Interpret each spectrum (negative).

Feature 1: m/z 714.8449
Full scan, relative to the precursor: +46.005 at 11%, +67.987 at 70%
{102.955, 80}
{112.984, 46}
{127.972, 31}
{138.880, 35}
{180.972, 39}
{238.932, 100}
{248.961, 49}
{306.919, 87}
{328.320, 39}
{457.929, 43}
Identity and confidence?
Likely salt cluster ion: C10H10O20ClNa10-. Observed at 14.8 min. Collision energy 25.

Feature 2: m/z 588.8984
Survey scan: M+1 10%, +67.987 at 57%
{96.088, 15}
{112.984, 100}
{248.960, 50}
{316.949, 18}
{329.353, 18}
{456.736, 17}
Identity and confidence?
Reads as inorganic or metal-containing ion. Observed at 14.9 min. Collision energy 25.

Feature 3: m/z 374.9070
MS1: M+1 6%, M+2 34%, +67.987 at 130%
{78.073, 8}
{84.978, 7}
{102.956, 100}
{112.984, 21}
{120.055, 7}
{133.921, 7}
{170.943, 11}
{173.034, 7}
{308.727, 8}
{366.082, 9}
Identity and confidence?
Likely salt cluster ion: C5H5O10ClNa5-. Observed at 14.8 min. Collision energy 25.

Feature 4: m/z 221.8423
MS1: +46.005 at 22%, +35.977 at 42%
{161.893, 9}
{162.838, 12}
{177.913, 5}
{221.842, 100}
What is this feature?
Reads as inorganic or metal-containing ion. This scan alone may not settle the call. Observed at 14.8 min. Collision energy 25.

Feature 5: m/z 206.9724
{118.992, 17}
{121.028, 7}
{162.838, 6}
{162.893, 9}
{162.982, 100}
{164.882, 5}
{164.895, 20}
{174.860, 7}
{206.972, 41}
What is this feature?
Reads as inorganic or metal-containing ion. Observed at 14.8 min. Collision energy 25.

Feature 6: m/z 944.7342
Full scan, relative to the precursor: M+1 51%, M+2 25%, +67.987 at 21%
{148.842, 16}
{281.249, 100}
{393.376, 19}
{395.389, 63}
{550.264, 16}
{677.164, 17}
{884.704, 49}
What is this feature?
Probably PC 44:1, C52H102NO8P, as [M+HCOO]-. This scan alone may not settle the call. Observed at 14.8 min. Collision energy 25.
Peak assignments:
281.249 = C18H33O2-
395.389 = C26H51O2-

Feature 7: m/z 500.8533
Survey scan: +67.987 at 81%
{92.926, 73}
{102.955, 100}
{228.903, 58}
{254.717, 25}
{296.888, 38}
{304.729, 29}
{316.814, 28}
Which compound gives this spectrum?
Reads as inorganic or metal-containing ion. Observed at 14.8 min. Collision energy 25.

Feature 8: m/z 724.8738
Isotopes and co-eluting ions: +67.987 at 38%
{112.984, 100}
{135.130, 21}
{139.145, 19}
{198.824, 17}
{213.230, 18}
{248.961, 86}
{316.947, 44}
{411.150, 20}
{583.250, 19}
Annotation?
Likely salt cluster ion: C11H7O18F6Na8-. Observed at 14.8 min. Collision energy 25.

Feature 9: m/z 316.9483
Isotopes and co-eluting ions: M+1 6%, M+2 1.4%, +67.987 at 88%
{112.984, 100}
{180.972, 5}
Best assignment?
Likely salt cluster ion: C5H3O8F3Na3-. Observed at 14.8 min. Collision energy 25.

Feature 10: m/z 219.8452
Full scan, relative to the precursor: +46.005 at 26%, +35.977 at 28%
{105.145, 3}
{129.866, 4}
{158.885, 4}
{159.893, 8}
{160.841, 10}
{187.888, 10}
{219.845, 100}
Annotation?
Reads as inorganic or metal-containing ion. Observed at 14.8 min. Collision energy 25.

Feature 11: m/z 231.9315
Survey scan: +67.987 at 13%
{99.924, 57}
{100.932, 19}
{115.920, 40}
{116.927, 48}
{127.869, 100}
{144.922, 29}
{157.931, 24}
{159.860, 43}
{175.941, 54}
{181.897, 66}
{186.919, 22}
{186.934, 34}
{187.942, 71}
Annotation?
Reads as inorganic or metal-containing ion. Observed at 14.8 min. Collision energy 25.

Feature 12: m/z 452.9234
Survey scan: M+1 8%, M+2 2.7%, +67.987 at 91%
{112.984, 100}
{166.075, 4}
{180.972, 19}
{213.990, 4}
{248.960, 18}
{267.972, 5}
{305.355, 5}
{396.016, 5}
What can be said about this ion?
Reads as inorganic or metal-containing ion. Observed at 14.8 min. Collision energy 25.

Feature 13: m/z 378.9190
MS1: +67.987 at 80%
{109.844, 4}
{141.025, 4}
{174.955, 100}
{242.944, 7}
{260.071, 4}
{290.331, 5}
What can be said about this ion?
Reads as inorganic or metal-containing ion. Observed at 14.8 min. Collision energy 25.

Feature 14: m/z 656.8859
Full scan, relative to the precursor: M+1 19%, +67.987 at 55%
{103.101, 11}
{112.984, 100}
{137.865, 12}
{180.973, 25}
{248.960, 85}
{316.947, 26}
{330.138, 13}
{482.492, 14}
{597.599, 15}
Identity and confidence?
Reads as inorganic or metal-containing ion. Observed at 14.8 min. Collision energy 25.

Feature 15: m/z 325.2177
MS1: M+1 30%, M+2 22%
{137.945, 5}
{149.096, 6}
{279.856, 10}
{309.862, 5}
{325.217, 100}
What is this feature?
Tentative composition C22H29O2-. This scan alone may not settle the call. Observed at 14.8 min. Collision energy 25.

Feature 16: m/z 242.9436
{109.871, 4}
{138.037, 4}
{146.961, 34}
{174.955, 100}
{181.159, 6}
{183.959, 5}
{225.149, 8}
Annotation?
Reads as inorganic or metal-containing ion. This scan alone may not settle the call. The spectrum may be mixed. Observed at 14.8 min. Collision energy 25.

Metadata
Sample origin: Homo sapiens
Acquired on: Thermo Q Exactive Orbitrap
Method: negative ion mode
Genotype: STBD1 knockdown (shSTBD1)
Medium: DMEM with 10% fetal bovine serum
Extract: methanol-chloroform lipid extraction
Strain: RCC4
Material: renal cancer cells
Title: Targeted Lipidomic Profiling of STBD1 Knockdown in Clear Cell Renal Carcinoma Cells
